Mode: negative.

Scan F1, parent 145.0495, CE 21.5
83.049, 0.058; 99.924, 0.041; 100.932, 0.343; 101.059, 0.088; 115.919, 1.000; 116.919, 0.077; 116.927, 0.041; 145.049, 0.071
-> Reads as inorganic or metal-containing ion. The spectrum may be mixed. RT = 15.3 min

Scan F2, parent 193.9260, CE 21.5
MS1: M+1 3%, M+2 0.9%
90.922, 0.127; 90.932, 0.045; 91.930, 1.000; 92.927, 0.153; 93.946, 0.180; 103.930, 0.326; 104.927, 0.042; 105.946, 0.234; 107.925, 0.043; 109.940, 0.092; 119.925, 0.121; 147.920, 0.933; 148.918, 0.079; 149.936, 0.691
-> Reads as inorganic or metal-containing ion. RT = 15.2 min

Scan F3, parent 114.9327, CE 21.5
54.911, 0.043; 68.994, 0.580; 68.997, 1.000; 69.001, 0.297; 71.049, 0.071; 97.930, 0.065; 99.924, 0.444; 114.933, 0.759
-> Reads as inorganic or metal-containing ion. A better scan would help confirm this. The spectrum may be mixed. RT = 15.3 min

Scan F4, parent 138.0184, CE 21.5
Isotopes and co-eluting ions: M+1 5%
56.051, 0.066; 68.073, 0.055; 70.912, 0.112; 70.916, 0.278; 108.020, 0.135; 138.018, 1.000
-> Reads as inorganic or metal-containing ion. A better scan would help confirm this. RT = 15.3 min

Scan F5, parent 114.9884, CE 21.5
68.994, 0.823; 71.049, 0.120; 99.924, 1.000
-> Reads as inorganic or metal-containing ion. A better scan would help confirm this. The spectrum may be mixed. RT = 15.2 min

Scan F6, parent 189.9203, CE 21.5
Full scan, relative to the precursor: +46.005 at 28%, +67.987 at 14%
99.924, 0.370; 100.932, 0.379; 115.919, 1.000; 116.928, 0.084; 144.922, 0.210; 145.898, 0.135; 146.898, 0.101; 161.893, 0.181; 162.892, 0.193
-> Reads as inorganic or metal-containing ion. RT = 15.3 min

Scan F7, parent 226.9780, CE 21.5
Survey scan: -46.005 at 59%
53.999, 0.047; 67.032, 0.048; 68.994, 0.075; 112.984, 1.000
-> Reads as inorganic or metal-containing ion. A better scan would help confirm this. RT = 15.2 min

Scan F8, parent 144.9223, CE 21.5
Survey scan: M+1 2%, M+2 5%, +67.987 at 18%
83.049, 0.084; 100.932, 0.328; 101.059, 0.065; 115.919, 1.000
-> Reads as inorganic or metal-containing ion. RT = 15.3 min

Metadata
Organism or sample type: Solanum lycopersicum
Instrument: Thermo Q Exactive Plus Orbitrap
Preparation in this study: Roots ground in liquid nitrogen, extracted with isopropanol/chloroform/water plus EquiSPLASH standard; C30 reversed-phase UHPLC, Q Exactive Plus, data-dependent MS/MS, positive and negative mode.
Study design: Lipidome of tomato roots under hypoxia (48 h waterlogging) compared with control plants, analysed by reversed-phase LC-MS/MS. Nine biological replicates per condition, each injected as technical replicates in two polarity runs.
Method: C30 reversed phase, negative mode
Treatment: hypoxia (48 h waterlogging)
Material: roots
Strain: Moneymaker
Extract: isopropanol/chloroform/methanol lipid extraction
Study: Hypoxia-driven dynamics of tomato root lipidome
